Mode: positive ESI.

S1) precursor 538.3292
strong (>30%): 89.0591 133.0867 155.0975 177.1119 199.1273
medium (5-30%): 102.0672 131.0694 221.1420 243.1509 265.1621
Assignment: By mass alone: 89.0591 C4H9O2+. Retention time: 203 s.

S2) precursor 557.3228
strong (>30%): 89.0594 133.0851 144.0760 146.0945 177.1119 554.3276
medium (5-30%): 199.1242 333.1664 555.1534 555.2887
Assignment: By mass alone: 144.0760 C5H10N3O2+, 89.0594 C4H9O2+. Retention time: 225 s.

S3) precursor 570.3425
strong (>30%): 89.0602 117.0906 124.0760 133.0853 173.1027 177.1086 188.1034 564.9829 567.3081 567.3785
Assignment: By mass alone: 173.1027 C6H13N4O2+, 124.0760 C7H10NO+, 117.0906 C6H13O2+, 89.0602 C4H9O2+. Retention time: 225 s.

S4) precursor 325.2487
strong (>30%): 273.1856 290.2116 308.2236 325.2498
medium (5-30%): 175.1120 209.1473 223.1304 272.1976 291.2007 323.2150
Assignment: Best ion formula, uncertain: C18H33N2O3+. Retention time: 227 s.

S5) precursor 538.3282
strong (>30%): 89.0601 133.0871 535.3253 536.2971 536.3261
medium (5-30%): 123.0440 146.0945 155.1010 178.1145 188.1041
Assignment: By mass alone: 123.0440 C7H7O2+, 89.0601 C4H9O2+. Retention time: 238 s.

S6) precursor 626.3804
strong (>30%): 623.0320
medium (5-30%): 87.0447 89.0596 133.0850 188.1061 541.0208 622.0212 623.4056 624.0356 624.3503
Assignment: By mass alone: 89.0596 C4H9O2+, 87.0447 C4H7O2+. Retention time: 244 s.

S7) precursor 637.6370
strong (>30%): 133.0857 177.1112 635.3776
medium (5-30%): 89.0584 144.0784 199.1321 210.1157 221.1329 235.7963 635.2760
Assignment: By mass alone: 133.0857 C6H13O3+. Retention time: 245 s.

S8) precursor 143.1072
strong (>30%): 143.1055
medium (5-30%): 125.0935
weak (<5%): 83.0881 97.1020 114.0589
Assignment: Best ion formula, uncertain: C8H15O2+. Retention time: 256 s.

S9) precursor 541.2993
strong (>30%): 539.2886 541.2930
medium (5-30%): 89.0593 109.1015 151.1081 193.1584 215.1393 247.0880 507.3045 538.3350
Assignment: By mass alone: 109.1015 C8H13+, 89.0593 C4H9O2+. Retention time: 271 s.

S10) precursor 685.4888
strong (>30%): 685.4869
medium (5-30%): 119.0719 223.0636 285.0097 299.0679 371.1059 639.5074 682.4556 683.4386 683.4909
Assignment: Best ion formula, uncertain: C38H69O10+. This scan alone may not settle the call. Retention time: 505 s.
